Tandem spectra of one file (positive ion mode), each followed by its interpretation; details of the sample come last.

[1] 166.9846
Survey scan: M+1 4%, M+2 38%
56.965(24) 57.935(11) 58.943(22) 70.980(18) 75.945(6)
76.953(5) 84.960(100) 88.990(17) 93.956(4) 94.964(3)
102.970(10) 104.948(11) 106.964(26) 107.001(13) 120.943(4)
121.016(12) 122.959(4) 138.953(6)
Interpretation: Likely inorganic or metal-containing ion. Eluted at 9.9 min. CE 60.

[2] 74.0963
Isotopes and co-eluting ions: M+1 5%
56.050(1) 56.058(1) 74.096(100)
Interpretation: The ion is C4H12N+. This scan alone may not settle the call. Eluted at 9.9 min. CE 60.

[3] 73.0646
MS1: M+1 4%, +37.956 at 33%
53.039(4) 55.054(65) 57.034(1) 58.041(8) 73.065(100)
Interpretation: Ion C4H9O+, likely [M+H]+ of C4H8O; structure open. Class: Organooxygen compounds. Eluted at 9.9 min. CE 60.
Candidates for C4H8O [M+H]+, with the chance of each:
29% Butanone, CCC(C)=O
11% 2-methylpropanal, CC(C)C=O
60% not listed
Peak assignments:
55.054 = C4H7+ (H2O lost)
73.065 = C4H9O+ (precursor)

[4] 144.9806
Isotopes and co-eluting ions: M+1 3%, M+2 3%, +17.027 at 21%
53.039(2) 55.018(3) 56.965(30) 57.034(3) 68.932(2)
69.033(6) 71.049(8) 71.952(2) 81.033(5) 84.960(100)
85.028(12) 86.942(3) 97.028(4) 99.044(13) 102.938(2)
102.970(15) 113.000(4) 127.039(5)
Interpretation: Likely inorganic or metal-containing ion. This scan alone may not settle the call. Eluted at 9.9 min. CE 60.

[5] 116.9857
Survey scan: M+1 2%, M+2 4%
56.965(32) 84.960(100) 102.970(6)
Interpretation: Likely inorganic or metal-containing ion. Eluted at 9.9 min. CE 60.

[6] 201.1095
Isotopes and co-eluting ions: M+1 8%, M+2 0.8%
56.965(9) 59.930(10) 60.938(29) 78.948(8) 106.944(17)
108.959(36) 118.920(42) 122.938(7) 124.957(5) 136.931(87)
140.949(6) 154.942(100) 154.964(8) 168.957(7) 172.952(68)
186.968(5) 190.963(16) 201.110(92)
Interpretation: Likely inorganic or metal-containing ion. Eluted at 9.9 min. CE 60.

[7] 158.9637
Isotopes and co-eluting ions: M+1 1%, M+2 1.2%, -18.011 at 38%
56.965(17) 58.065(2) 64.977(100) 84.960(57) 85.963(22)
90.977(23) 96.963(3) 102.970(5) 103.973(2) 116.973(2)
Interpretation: Likely inorganic or metal-containing ion. Eluted at 9.9 min. CE 60.

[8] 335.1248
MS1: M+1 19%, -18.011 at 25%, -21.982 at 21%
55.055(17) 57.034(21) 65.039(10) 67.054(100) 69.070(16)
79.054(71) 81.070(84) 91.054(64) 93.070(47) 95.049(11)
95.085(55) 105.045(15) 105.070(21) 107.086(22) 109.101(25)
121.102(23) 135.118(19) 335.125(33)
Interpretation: Likely Benzyl butyl phthalate, CCCCOC(=O)c1ccccc1C(=O)OCc1ccccc1 or a close isomer (C19H20O4, [M+Na]+). This scan alone may not settle the call. Eluted at 9.9 min. CE 60.
Candidates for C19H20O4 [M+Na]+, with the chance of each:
81% Benzyl butyl phthalate, CCCCOC(=O)c1ccccc1C(=O)OCc1ccccc1
19% not listed
Peak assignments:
55.055 = C4H7+
57.034 = C3H5O+
65.039 = C5H5+
67.054 = C5H7+
69.070 = C5H9+
79.054 = C6H7+
81.070 = C6H9+
91.054 = C7H7+
93.070 = C7H9+
95.049 = C6H7O+
95.085 = C7H11+
105.070 = C8H9+
107.086 = C8H11+
109.101 = C8H13+
121.102 = C9H13+
135.118 = C10H15+
335.125 = C19H20NaO4+ (precursor)

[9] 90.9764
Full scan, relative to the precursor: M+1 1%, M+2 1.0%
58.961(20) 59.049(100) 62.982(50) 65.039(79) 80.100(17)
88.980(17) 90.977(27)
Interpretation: Neutral losses: CO to 62.982. No confident formula. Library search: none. Eluted at 10.0 min. CE 60.

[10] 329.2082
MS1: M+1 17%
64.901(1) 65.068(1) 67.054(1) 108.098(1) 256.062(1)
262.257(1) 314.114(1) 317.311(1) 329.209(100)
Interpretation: The ion is C19H30NaO3+. Another ion of the same compound would help confirm this. Eluted at 10.0 min. CE 60.

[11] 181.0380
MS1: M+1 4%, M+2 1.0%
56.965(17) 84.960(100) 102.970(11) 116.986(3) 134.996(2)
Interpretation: Likely inorganic or metal-containing ion. Eluted at 10.0 min. CE 60.

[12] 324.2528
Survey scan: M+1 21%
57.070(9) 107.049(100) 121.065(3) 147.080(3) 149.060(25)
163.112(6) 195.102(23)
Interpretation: Tentatively ethyl 3-(3,5-ditert-butyl-4-hydroxyphenyl)propanoate, CCOC(=O)CCc1cc(C(C)(C)C)c(O)c(C(C)(C)C)c1 (C19H30O3, [M+NH4]+). Eluted at 10.0 min. CE 60.
Candidates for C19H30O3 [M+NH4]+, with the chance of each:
64% ethyl 3-(3,5-ditert-butyl-4-hydroxyphenyl)propanoate, CCOC(=O)CCc1cc(C(C)(C)C)c(O)c(C(C)(C)C)c1
8% ethyl 3-[3,5-di(butan-2-yl)-4-hydroxyphenyl]propanoate, CCOC(=O)CCc1cc(C(C)CC)c(O)c(C(C)CC)c1
28% not listed
Peak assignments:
57.070 = C4H9+
107.049 = C7H7O+
149.060 = C9H9O2+
163.112 = C11H15O+
195.102 = C11H15O3+

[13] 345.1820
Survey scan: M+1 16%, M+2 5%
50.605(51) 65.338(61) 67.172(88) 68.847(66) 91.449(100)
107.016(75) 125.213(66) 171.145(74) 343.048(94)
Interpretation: The ion is C19H30KO3+. Another ion of the same compound would help confirm this. Much of the strong signal is not assigned to this ion. Eluted at 10.0 min. CE 60.

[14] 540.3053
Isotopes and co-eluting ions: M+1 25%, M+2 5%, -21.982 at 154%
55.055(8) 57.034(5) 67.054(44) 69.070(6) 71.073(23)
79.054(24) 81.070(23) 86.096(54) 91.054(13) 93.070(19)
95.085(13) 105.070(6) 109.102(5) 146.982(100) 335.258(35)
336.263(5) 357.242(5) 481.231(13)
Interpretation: Probably LPC 18:3, C26H48NO7P, as [M+Na]+. Another ion of the same compound would help confirm this. Eluted at 10.0 min. CE 60.
Peak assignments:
55.055 = C4H7+
57.034 = C3H5O+
67.054 = C5H7+
69.070 = C5H9+
79.054 = C6H7+
81.070 = C6H9+
86.096 = C5H12N+
91.054 = C7H7+
93.070 = C7H9+
95.085 = C7H11+
105.070 = C8H9+
109.102 = C8H13+
146.982 = C2H5NaO4P+
335.258 = C21H35O3+
357.242 = C23H33O3+
481.231 = C23H39NaO7P+ (C3H9N lost)

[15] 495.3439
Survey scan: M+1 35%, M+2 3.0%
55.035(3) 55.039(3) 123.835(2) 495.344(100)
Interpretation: The ion is C30H48NaO4+. This scan alone may not settle the call. Eluted at 10.0 min. CE 60.

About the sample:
Organism: Quercus ilex
Acquired on: Thermo Q Exactive Orbitrap
Study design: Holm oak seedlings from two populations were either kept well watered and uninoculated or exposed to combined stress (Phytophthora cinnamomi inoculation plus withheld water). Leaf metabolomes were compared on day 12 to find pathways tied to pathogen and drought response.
This injection: method: positive mode; material: leaf; treatment: control (watered, not inoculated); time: day 12; chromatography: Reversed phase; ACQUITY UPLC BEH C18 (100 x 2.1mm,1.7um)
Data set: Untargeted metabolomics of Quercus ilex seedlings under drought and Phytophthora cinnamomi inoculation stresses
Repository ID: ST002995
